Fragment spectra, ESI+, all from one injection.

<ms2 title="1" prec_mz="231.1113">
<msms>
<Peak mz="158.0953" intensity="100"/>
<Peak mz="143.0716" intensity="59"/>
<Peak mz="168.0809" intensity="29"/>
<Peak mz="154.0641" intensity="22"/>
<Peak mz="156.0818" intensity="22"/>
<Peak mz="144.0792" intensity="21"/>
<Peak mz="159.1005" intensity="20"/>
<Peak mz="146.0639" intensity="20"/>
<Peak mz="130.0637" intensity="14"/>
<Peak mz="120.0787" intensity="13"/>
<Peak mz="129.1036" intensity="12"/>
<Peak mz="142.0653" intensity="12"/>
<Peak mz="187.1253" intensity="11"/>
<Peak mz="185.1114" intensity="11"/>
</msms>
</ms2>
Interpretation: [M+H]+ of C13H14N2O2; best candidate, uncertain: Tetrahydroharman-3-carboxylic acid, CC1NC(C(=O)O)Cc2c1[nH]c1ccccc21. A better scan would help confirm this. RT = 2.8 min.
Candidates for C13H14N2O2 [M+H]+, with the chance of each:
- Tetrahydroharman-3-carboxylic acid, CC1NC(C(=O)O)Cc2c1[nH]c1ccccc21 (0.68)
- CC1NCC(C(=O)O)c2c1[nH]c1ccccc21 (0.06)
- none of these (0.26)
Assigned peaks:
- 130.0637: C9H8N+ (C4H7NO2 lost)
- 142.0653: C10H8N+ (C3H7NO2 lost)
- 143.0716: C10H9N+•
- 154.0641: C11H8N+ (C2H7NO2 lost)
- 158.0953: C11H12N+ (C2H3NO2 lost)
- 168.0809: C12H10N+ (CH5NO2 lost)

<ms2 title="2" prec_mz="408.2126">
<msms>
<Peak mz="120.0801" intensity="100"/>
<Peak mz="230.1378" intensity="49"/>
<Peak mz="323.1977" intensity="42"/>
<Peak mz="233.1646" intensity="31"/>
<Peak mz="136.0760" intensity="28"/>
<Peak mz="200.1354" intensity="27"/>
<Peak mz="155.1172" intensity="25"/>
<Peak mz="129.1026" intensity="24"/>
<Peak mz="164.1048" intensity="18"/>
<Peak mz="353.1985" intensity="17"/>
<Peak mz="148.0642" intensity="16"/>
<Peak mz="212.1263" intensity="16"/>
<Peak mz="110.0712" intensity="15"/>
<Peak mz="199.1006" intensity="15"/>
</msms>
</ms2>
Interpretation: Ion formula probably C20H30N3O6+. RT = 2.8 min.
Candidates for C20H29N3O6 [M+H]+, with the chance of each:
- Phe-Leu-Glu, CC(C)CC(NC(=O)C(N)Cc1ccccc1)C(=O)NC(CCC(=O)O)C(=O)O (0.23)
- Phe-Ile-Glu, CCC(C)C(NC(=O)C(N)Cc1ccccc1)C(=O)NC(CCC(=O)O)C(=O)O (0.06)
- Leu-Phe-Glu, CC(C)CC(N)C(=O)NC(Cc1ccccc1)C(=O)NC(CCC(=O)O)C(=O)O (0.03)
- none of these (0.68)
Assigned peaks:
- 110.0712: C5H8N3+
- 120.0801: C8H10N+
- 129.1026: C6H13N2O+
- 136.0760: C8H10NO+
- 155.1172: C8H15N2O+
- 212.1263: C11H18NO3+ (C9H12N2O3 lost)
- 230.1378: C11H20NO4+ (C9H10N2O2 lost)
- 233.1646: C14H21N2O+ (C6H9NO5 lost)

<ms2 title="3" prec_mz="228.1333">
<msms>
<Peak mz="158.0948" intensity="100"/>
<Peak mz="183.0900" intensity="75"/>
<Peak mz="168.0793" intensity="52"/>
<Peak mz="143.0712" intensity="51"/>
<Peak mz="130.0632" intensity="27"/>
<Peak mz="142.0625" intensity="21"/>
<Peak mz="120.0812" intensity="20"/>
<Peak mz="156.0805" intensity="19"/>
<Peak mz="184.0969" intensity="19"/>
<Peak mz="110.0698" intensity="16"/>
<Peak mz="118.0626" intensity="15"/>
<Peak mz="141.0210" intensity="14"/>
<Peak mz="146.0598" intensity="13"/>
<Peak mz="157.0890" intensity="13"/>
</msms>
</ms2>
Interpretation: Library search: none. No confident formula. Fragments with one fitting formula: 120.0812 C8H10N+. Often a marker: 120.0812 (phenylalanine immonium); isomers are possible. RT = 2.8 min

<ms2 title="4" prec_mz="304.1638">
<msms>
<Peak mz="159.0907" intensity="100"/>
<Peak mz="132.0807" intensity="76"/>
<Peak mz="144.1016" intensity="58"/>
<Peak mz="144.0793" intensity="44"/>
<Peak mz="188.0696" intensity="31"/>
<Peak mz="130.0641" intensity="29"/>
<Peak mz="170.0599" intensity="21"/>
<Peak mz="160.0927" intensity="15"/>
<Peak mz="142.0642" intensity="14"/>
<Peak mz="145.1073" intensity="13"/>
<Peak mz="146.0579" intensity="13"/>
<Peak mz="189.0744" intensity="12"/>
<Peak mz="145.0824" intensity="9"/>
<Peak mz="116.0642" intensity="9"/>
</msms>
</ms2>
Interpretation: Tentatively Val-trp, CC(C)C(N)C(=O)NC(Cc1c[nH]c2ccccc12)C(=O)O or a related isomer (C16H21N3O3, [M+H]+). Class: Carboxylic acids and derivatives. RT = 2.9 min.
Candidates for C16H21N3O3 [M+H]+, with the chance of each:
- tryptophylvaline, CC(C)C(NC(=O)C(N)Cc1c[nH]c2ccccc12)C(=O)O (0.21)
- Val-trp, CC(C)C(N)C(=O)NC(Cc1c[nH]c2ccccc12)C(=O)O (0.14)
- 2-(2-aminopentanoylamino)-3-(1H-indol-3-yl)propanoic acid, CCCC(N)C(=O)NC(Cc1c[nH]c2ccccc12)C(=O)O (0.03)
- none of these (0.62)
Assigned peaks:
- 130.0641: C9H8N+ (C7H14N2O3 lost)
- 132.0807: C9H10N+ (C7H12N2O3 lost)
- 142.0642: C10H8N+ (C6H14N2O3 lost)
- 144.1016: C7H14NO2+ (C9H8N2O lost)
- 159.0907: C10H11N2+ (C6H11NO3 lost)
- 170.0599: C11H8NO+ (C5H14N2O2 lost)
- 188.0696: C11H10NO2+ (C5H12N2O lost)

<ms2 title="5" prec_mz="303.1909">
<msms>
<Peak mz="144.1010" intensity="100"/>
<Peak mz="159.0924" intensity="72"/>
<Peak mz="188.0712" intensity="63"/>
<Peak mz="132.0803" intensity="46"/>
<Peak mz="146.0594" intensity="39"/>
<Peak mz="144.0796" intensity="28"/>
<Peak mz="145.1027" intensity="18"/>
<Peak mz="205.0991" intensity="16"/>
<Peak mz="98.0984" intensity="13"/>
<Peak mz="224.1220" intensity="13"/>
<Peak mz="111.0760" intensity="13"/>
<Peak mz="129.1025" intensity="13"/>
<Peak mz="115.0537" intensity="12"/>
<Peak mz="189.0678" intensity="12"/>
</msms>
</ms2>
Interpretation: Ion formula probably C14H27N2O5+. A better scan would help confirm this. RT = 2.9 min

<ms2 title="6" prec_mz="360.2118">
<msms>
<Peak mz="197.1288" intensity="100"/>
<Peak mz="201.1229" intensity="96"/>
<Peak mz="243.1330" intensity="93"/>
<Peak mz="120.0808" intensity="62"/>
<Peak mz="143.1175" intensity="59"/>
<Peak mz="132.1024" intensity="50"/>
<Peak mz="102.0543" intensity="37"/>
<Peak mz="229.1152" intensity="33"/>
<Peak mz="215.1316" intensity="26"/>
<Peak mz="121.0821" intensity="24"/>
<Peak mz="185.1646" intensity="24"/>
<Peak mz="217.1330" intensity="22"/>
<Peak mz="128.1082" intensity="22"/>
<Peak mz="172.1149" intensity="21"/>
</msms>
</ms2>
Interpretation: Ion formula probably C16H30N3O6+. RT = 3.0 min.
Candidates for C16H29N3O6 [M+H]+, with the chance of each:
- Val-Glu-Ile, CCC(C)C(NC(=O)C(CCC(=O)O)NC(=O)C(N)C(C)C)C(=O)O (0.06)
- Ile-Glu-Val, CCC(C)C(N)C(=O)NC(CCC(=O)O)C(=O)NC(C(=O)O)C(C)C (0.04)
- none of these (0.90)
Assigned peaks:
- 102.0543: C4H8NO2+
- 120.0808: C8H10N+
- 132.1024: C6H14NO2+
- 143.1175: C7H15N2O+
- 185.1646: C10H21N2O+ (C6H9NO5 lost)
- 197.1288: C10H17N2O2+ (C6H13NO4 lost)
- 201.1229: C9H17N2O3+ (C7H13NO3 lost)
- 217.1330: C13H17N2O+ (C3H13NO5 lost)
- 243.1330: C11H19N2O4+ (C5H11NO2 lost)

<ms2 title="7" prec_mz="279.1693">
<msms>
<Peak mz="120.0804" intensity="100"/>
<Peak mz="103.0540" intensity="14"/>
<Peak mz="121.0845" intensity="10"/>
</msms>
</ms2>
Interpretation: Tentatively 2-[[(2S)-2-amino-3-phenylpropanoyl]amino]hexanoic acid, CCCCC(NC(=O)C(N)Cc1ccccc1)C(=O)O or a related isomer (C15H22N2O3, [M+H]+). Class: Carboxylic acids and derivatives. RT = 3.0 min.
Assigned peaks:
- 103.0540: C8H7+ (C7H16N2O3 lost)
- 120.0804: C8H10N+ (C7H13NO3 lost)

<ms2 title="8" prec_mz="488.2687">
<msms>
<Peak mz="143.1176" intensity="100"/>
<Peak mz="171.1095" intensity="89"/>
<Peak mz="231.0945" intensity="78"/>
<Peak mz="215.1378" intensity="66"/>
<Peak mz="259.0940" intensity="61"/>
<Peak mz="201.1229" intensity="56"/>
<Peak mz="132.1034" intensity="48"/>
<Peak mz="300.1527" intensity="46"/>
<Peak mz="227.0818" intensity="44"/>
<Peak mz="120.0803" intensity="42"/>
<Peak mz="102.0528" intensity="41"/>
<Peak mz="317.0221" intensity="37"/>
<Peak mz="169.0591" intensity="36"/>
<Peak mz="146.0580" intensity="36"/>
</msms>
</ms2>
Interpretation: C21H38N5O8+; most likely C21H37N5O8 as [M+H]+. No structure assigned. A better scan would help confirm this. RT = 3.0 min.
Assigned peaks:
- 120.0803: C8H10N+
- 143.1176: C7H15N2O+
- 146.0580: C7H6N4+•
- 169.0591: C5H7N5O2+•
- 201.1229: C9H17N2O3+
- 215.1378: C10H19N2O3+
- 227.0818: C13H11N2O2+
- 231.0945: C7H13N5O4+•
- 259.0940: C13H13N3O3+•
- 300.1527: C13H22N3O5+ (C8H16N2O3 lost)

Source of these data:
Listed for the study as a whole: Homo sapiens, Rattus norvegicus
Mass spectrometer: maXis
Preparation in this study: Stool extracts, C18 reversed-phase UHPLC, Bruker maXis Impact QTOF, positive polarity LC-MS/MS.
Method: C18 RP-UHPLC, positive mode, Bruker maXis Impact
Material: stool
Data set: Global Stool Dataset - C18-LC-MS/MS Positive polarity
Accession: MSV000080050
